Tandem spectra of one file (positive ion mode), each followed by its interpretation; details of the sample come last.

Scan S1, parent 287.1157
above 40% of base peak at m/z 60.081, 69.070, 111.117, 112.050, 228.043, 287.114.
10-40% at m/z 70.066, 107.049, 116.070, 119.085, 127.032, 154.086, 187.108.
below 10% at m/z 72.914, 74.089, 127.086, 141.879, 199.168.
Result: Losses from the precursor: C3H9N to 228.043. Tentative formulas, best first: C11H19N4O3S+ (score 0.60, explains 88%). The first would be C11H18N4O3S as [M+H]+. Assuming C11H19N4O3S+: peaks explained: 228.043 C8H10N3O3S+, 187.108 C8H15N2O3+, 154.086 C8H12NO2+, 127.086 C6H11N2O+, 127.032 C5H7N2S+, 119.085 C9H11+, 116.070 C5H10NO2+, 112.050 C4H6N3O+, 111.117 C8H15+, 107.049 C7H7O+, 70.066 C4H8N+, 69.070 C5H9+, 60.081 C3H10N+. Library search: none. Elutes at 1.4 min.

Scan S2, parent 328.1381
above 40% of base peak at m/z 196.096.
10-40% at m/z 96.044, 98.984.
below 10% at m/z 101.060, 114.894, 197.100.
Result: Tentative composition C15H22NO7+. Elutes at 1.3 min.
Peaks: 96.044 C5H6NO+ | 101.060 C5H9O2+ | 196.096 C10H14NO3+

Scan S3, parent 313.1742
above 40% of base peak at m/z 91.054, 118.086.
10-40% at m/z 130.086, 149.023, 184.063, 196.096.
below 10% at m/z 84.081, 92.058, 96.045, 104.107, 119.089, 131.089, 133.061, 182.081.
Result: Tentative formulas, best first: C15H25N2O5+ (score 0.72, explains 84%). The first would be C15H24N2O5 as [M+H]+. Assuming C15H25N2O5+: assigned ions: 196.096 C10H14NO3+, 149.023 C8H5O3+, 130.086 C6H12NO2+, 118.086 C5H12NO2+, 91.054 C7H7+, 84.081 C5H10N+. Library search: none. Elutes at 1.5 min.

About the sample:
Listed for the study as a whole: Bacteria, Fungi
Mass spectrometer: Q Exactive Plus
Study design: Building material coupons (OSB, MDF, gypsum, mold-resistant gypsum) were naturally inoculated at three locations, then wetted or kept dry at high humidity and swabbed over 30 days. Metabolomics, amplicon sequencing and qPCR were used to follow microbial and metabolic succession.
Material: building material coupon swab
Setting: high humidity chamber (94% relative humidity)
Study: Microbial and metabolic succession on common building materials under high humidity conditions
Keywords: metabolomics, built environment
